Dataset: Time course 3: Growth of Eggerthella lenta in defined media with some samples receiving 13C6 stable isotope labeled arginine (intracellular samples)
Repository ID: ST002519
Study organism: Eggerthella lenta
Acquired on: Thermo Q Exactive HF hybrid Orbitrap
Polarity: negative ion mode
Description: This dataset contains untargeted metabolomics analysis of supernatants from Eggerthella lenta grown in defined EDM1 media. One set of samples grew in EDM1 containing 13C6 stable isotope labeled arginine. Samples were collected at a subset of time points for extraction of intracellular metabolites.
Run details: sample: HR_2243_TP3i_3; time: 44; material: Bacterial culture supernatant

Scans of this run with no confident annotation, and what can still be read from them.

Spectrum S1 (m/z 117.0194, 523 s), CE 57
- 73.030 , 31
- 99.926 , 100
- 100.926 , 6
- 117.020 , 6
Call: [M-H]- of C4H6O4, probably Succinic acid, O=C(O)CCC(=O)O. The spectrum may be mixed.

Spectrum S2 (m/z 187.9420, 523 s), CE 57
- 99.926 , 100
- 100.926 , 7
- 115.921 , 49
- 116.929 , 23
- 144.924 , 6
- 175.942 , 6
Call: Likely inorganic or metal-containing ion.

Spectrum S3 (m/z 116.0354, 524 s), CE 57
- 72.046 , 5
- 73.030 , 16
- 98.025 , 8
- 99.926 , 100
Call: Ion formula C4H6NO3-; adduct and structure open. Much of the strong signal is not assigned to this ion. The spectrum may be mixed.

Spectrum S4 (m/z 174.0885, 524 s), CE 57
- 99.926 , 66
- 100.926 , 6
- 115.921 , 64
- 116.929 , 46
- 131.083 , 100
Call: Neutral losses: HNCO to 131.083. No confident formula. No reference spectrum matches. The spectrum may be mixed.

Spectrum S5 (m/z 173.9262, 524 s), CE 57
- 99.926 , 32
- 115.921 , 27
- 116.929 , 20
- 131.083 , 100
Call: Neutral losses: C2H2O3 to 99.926. No confident formula. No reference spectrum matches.

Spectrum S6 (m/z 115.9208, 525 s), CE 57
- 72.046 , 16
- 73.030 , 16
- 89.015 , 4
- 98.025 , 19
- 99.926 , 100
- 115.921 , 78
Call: No confident formula. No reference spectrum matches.

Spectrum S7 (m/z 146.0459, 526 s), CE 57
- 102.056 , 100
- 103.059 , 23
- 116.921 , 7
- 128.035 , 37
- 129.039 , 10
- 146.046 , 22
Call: Neutral losses: H2O to 128.035, CO2 to 102.056. No confident formula. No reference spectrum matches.

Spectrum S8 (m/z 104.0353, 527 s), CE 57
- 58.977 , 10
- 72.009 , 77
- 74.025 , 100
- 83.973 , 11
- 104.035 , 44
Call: C3H6NO3-; most likely C3H7NO3 as [M-H]-. No structure assigned.
Assigned peaks: 104.035 precursor; 74.025 C2H4NO2- loss of CH2O; 72.009 C2H2NO2- loss of CH4O
Chance of each structure for C3H7NO3 [M-H]-: SERINE, NC(CO)C(=O)O: 0.15; 2,3-dihydroxypropanamide, NC(=O)C(O)CO: 0.05; none of these: 0.80
